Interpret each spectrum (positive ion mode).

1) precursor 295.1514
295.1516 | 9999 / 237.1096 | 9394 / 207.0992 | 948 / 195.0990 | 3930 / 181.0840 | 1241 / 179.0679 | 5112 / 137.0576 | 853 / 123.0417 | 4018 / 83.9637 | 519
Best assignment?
C14H24NaO5+; most likely C14H24O5 as [M+Na]+. No structure assigned. Eluted at 568 s.
Chance of each structure for C14H24O5 [M+Na]+: CC(CC1COC(C)(C)O1)C1OC(C)(C)OC1C=O (10%); CC=CC1OC(C)(C)OC1C(O)C1COC(C)(C)O1 (5%); none of these (85%)
Peak formulas, by exact mass: 295.1516 C14H24NaO5+ precursor; 237.1096 C11H18NaO4+ (C3H6O lost); 207.0992 C10H16NaO3+ (C4H8O2 lost); 195.0990 C9H16NaO3+ (C5H8O2 lost); 181.0840 C8H14NaO3+ (C6H10O2 lost); 179.0679 C8H12NaO3+ (C6H12O2 lost); 137.0576 C6H10NaO2+ (C8H14O3 lost); 123.0417 C5H8NaO2+ (C9H16O3 lost)

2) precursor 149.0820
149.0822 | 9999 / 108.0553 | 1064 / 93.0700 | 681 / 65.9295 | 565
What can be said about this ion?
Ion formula C7H9N4+; adduct and structure open. Eluted at 626 s.

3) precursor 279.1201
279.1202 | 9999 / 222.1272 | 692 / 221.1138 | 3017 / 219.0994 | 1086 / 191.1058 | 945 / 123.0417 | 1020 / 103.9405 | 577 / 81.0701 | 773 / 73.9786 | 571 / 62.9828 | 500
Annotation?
Ion formula probably C13H20NaO5+. A better scan would help confirm this. Eluted at 533 s.
Peak formulas, by exact mass: 279.1202 C13H20NaO5+ precursor; 221.1138 C11H18NaO3+ (C2H2O2 lost); 219.0994 C11H16NaO3+ (C2H4O2 lost); 191.1058 C12H15O2+ (CH5NaO3 lost); 123.0417 C5H8NaO2+ (C8H12O3 lost); 81.0701 C6H9+ (C7H11NaO5 lost)

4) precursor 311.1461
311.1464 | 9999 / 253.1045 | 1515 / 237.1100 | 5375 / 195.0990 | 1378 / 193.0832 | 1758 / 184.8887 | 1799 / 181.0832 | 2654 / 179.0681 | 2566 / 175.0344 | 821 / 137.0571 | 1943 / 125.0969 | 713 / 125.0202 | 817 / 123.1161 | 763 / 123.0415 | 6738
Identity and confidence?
C14H24NaO6+; most likely C14H24O6 as [M+Na]+. No structure assigned. Eluted at 538 s.
Peak formulas, by exact mass: 311.1464 C14H24NaO6+ precursor; 253.1045 C11H18NaO5+ (C3H6O lost); 237.1100 C11H18NaO4+ (C3H6O2 lost); 195.0990 C9H16NaO3+ (C5H8O3 lost); 193.0832 C9H14NaO3+ (C5H10O3 lost); 181.0832 C8H14NaO3+ (C6H10O3 lost); 179.0681 C8H12NaO3+ (C6H12O3 lost); 137.0571 C6H10NaO2+ (C8H14O4 lost); 125.0969 C8H13O+ (C6H11NaO5 lost); 125.0202 C4H6NaO3+ (C10H18O3 lost); 123.1161 C9H15+ (C5H9NaO6 lost); 123.0415 C5H8NaO2+ (C9H16O4 lost)

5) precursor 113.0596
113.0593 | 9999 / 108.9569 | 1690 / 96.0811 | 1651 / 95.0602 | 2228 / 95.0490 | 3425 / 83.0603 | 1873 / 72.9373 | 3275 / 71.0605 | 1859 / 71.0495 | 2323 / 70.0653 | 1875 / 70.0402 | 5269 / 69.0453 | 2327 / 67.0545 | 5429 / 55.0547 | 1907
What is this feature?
Losses from the precursor: H2O to 95.0490, C2H2O to 71.0495, CH2O2 to 67.0545. Low-mass fragments fit 95.0490 C6H7O+, 83.0603 C4H7N2+, 71.0605 C3H7N2+, 71.0495 C4H7O+, 70.0402 C2H4N3+, 67.0545 C5H7+. Eluted at 553 s.

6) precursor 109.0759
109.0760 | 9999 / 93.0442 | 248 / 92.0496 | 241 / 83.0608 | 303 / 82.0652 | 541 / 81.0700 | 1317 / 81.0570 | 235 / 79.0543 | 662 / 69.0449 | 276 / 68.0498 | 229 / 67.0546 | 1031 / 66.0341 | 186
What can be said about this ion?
C6H9N2+; most likely C6H8N2 as [M+H]+. No structure assigned. Eluted at 681 s.
Chance of each structure for C6H8N2 [M+H]+: 2,6-dimethylpyrazine, Cc1cncc(C)n1 (14%); 2,5-dimethylpyrazine, Cc1cnc(C)cn1 (5%); none of these (81%)
Peak formulas, by exact mass: 109.0760 C6H9N2+ precursor; 93.0442 C5H5N2+ (CH4 lost); 92.0496 C6H6N+ (NH3 lost); 83.0608 C4H7N2+ (C2H2 lost); 82.0652 C5H8N+ (HCN lost); 69.0449 C3H5N2+ (C3H4 lost); 68.0498 C4H6N+ (C2H3N lost); 67.0546 C5H7+ (CH2N2 lost); 66.0341 C4H4N+ (C2H5N lost)

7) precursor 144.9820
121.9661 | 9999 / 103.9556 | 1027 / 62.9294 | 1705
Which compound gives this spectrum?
Reads as inorganic or metal-containing ion. Eluted at 599 s.

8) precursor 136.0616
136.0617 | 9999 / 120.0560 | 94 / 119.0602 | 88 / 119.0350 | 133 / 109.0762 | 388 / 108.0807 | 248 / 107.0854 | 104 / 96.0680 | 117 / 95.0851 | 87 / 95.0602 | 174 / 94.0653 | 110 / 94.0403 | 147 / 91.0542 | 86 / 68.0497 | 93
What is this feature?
Ion formula C5H6N5+; adduct and structure open. Eluted at 706 s.

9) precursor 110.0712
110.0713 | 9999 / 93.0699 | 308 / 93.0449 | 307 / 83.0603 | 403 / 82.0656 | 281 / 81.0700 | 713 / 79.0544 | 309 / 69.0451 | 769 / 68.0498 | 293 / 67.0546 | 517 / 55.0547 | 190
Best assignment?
Ion formula C5H8N3+; adduct and structure open. Eluted at 646 s.

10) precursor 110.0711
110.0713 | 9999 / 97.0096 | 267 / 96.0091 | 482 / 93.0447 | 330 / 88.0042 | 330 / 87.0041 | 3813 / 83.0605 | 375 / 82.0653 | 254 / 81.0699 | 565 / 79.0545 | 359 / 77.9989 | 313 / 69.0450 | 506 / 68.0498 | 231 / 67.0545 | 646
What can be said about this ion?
C5H8N3+; most likely C5H7N3 as [M+H]+. No structure assigned. Eluted at 533 s.

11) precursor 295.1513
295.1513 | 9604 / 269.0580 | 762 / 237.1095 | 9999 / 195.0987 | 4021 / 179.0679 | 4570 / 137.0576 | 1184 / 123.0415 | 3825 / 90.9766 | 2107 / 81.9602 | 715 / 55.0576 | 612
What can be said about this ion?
C14H24NaO5+; most likely C14H24O5 as [M+Na]+. No structure assigned. Eluted at 629 s.
Chance of each structure for C14H24O5 [M+Na]+: CC(CC1COC(C)(C)O1)C1OC(C)(C)OC1C=O (10%); CC=CC1OC(C)(C)OC1C(O)C1COC(C)(C)O1 (5%); none of these (85%)
Peak formulas, by exact mass: 295.1513 C14H24NaO5+ precursor; 237.1095 C11H18NaO4+ (C3H6O lost); 195.0987 C9H16NaO3+ (C5H8O2 lost); 179.0679 C8H12NaO3+ (C6H12O2 lost); 137.0576 C6H10NaO2+ (C8H14O3 lost); 123.0415 C5H8NaO2+ (C9H16O3 lost)

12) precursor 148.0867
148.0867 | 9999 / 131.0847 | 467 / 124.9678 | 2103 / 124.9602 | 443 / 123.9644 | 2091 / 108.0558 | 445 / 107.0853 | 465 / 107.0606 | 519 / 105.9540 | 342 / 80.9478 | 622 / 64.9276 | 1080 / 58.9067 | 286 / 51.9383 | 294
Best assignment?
Ion formula probably C8H10N3+. Eluted at 558 s.

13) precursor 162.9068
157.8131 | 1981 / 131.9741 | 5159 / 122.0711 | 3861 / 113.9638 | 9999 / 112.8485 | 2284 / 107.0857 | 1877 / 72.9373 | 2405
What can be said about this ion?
Reads as inorganic or metal-containing ion. Eluted at 548 s.

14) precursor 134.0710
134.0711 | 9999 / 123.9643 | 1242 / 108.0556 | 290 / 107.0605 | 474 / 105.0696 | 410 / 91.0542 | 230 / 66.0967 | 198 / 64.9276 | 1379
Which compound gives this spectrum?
Ion formula probably C7H8N3+. Eluted at 547 s.

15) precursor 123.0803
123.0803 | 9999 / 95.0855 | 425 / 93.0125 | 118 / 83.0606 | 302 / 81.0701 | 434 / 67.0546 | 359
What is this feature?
C8H11O+; most likely C8H10O as [M+H]+. No structure assigned. Eluted at 679 s.
Peak formulas, by exact mass: 123.0803 C8H11O+ precursor; 95.0855 C7H11+ (CO lost); 81.0701 C6H9+ (C2H2O lost); 67.0546 C5H7+ (C3H4O lost)

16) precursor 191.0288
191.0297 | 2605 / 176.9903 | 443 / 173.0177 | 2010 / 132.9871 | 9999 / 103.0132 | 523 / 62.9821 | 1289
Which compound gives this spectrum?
Reads as inorganic or metal-containing ion. Eluted at 704 s.

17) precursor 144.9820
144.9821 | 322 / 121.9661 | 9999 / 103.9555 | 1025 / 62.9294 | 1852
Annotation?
Reads as inorganic or metal-containing ion. Eluted at 538 s.

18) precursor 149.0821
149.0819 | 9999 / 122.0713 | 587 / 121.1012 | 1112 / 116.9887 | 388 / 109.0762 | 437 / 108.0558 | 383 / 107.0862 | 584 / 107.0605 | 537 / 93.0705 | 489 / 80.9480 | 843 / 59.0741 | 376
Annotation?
Ion formula probably C7H9N4+. Eluted at 557 s.

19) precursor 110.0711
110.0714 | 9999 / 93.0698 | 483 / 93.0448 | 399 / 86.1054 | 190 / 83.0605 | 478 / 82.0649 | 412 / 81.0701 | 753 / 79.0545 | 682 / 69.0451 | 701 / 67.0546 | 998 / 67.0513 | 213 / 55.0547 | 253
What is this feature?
Ion formula C5H8N3+; adduct and structure open. Eluted at 585 s.

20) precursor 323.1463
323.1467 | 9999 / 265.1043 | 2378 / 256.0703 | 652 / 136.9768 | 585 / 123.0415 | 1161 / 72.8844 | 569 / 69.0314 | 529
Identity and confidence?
Ion formula probably C15H24NaO6+. Eluted at 570 s.
Peak formulas, by exact mass: 323.1467 C15H24NaO6+ precursor; 265.1043 C12H18NaO5+ (C3H6O lost); 123.0415 C5H8NaO2+; 69.0314 C2H6NaO+

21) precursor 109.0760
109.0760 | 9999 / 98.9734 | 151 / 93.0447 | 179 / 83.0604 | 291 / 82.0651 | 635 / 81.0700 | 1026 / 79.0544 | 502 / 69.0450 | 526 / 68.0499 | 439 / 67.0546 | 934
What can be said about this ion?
Ion formula C6H9N2+; adduct and structure open. Eluted at 616 s.
Peak formulas, by exact mass: 109.0760 C6H9N2+ precursor; 93.0447 C5H5N2+ (CH4 lost); 83.0604 C4H7N2+ (C2H2 lost); 82.0651 C5H8N+ (HCN lost); 69.0450 C3H5N2+ (C3H4 lost); 68.0499 C4H6N+ (C2H3N lost); 67.0546 C5H7+ (CH2N2 lost)

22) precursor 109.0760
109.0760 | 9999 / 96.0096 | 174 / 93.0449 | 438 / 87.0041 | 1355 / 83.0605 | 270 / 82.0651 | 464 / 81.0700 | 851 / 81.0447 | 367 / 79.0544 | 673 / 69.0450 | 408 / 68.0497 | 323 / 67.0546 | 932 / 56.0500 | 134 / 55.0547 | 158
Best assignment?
C6H9N2+; most likely C6H8N2 as [M+H]+. No structure assigned. Eluted at 555 s.
Peak formulas, by exact mass: 109.0760 C6H9N2+ precursor; 93.0449 C5H5N2+ (CH4 lost); 83.0605 C4H7N2+ (C2H2 lost); 82.0651 C5H8N+ (HCN lost); 81.0447 C4H5N2+ (C2H4 lost); 69.0450 C3H5N2+ (C3H4 lost); 68.0497 C4H6N+ (C2H3N lost); 67.0546 C5H7+ (CH2N2 lost); 56.0500 C3H6N+ (C3H3N lost); 55.0547 C4H7+ (C2H2N2 lost)

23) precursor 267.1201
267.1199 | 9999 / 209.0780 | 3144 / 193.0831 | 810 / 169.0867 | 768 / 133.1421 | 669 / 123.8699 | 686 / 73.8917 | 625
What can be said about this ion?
Ion formula probably C12H20NaO5+. Eluted at 539 s.
Peak formulas, by exact mass: 267.1199 C12H20NaO5+ precursor; 209.0780 C9H14NaO4+ (C3H6O lost); 193.0831 C9H14NaO3+ (C3H6O2 lost); 169.0867 C9H13O3+ (C3H7NaO2 lost)

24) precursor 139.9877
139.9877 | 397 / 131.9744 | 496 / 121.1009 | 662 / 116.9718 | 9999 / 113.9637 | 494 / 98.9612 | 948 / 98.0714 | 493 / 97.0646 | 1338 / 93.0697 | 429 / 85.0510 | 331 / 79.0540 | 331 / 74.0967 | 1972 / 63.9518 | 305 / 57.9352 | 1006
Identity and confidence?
Reads as inorganic or metal-containing ion. Eluted at 552 s.

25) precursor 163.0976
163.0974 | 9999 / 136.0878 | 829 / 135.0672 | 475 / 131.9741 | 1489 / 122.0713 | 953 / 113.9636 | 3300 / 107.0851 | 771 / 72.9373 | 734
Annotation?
C8H11N4+; most likely C8H10N4 as [M+H]+. No structure assigned. Eluted at 551 s.

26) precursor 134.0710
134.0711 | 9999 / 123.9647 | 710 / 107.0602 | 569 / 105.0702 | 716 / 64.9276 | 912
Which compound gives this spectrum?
Ion formula C7H8N3+; adduct and structure open. A better scan would help confirm this. Eluted at 626 s.

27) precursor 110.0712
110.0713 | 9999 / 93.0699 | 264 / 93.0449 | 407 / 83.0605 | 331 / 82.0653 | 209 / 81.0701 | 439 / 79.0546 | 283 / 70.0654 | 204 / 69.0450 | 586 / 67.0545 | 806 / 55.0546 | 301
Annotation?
Ion formula C5H8N3+; adduct and structure open. Eluted at 678 s.

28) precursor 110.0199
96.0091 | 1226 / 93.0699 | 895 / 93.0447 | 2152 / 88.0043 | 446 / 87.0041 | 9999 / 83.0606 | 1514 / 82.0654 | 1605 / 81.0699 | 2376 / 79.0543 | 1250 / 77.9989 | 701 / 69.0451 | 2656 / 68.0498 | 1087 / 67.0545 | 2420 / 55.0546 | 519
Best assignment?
Unknown. Eluted at 552 s.

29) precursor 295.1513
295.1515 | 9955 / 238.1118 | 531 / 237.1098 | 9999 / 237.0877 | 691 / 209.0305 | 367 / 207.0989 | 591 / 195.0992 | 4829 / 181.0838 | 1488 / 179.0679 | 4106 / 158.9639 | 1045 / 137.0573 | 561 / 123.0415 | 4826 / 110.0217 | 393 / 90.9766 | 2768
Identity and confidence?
C14H24NaO5+; most likely C14H24O5 as [M+Na]+. No structure assigned. Eluted at 538 s.
Chance of each structure for C14H24O5 [M+Na]+: CC(CC1COC(C)(C)O1)C1OC(C)(C)OC1C=O (10%); CC=CC1OC(C)(C)OC1C(O)C1COC(C)(C)O1 (5%); none of these (85%)
Peak formulas, by exact mass: 295.1515 C14H24NaO5+ precursor; 237.1098 C11H18NaO4+ (C3H6O lost); 207.0989 C10H16NaO3+ (C4H8O2 lost); 195.0992 C9H16NaO3+ (C5H8O2 lost); 181.0838 C8H14NaO3+ (C6H10O2 lost); 179.0679 C8H12NaO3+ (C6H12O2 lost); 137.0573 C6H10NaO2+ (C8H14O3 lost); 123.0415 C5H8NaO2+ (C9H16O3 lost)

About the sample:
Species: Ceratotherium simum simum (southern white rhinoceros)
Mass spectrometer: Q Exactive
Study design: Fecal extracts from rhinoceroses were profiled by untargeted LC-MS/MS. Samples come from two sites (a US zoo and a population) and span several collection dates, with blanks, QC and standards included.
Sample metadata: latitude and longitude as deposited: 32.88 N, 117.23 W; setting: zoo; method: C18 reverse phase, positive ESI, Q Exactive; health: healthy; sex: female; extract: methanol-water (1:1); material: feces
Project: SD Zoo - Rhino fecal samples 2019
